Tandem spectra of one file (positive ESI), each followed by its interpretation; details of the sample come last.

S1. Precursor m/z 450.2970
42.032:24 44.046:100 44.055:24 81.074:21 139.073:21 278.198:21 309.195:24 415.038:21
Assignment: Ion formula C22H45NO6P+; adduct and structure open. This ion alone may not settle the call. Much of the strong signal is not assigned to this ion.

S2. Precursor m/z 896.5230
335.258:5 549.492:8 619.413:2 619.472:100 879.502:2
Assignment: C47H79NO13P+; most likely C47H75O13P as [M+NH4]+. No structure assigned.
Peak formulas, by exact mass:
335.258 C21H35O3+
549.492 C35H65O4+

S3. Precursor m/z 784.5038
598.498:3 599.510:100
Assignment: Tentative composition C42H75NO10P+.

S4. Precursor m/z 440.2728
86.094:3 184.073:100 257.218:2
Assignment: C20H43NO7P+; most likely C20H42NO7P as [M+H]+. No structure assigned.
Peak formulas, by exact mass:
184.073 C5H15NO4P+

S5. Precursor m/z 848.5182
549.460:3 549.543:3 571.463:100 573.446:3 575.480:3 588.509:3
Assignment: Tentatively the lipid PI 34:4 (C43H75O13P, [M+NH4]+). This scan alone may not settle the call.

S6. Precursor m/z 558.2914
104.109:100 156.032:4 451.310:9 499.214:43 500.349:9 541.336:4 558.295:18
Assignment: Probably LPC 18:2, C26H50NO7P, as [M+K]+. This ion alone may not settle the call.
Peak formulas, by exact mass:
104.109 C5H14NO+
558.295 C26H50KNO7P+ (precursor)

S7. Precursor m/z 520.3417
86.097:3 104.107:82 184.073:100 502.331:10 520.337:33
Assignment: C26H51NO7P+; most likely C26H50NO7P as [M+H]+. No structure assigned.
Peak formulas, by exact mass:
104.107 C5H14NO+
184.073 C5H15NO4P+
502.331 C26H49NO6P+
520.337 C26H51NO7P+ (precursor)

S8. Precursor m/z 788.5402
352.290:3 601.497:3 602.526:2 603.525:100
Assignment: Tentative composition C42H79NO10P+. Likely class: Glycerophospholipids.
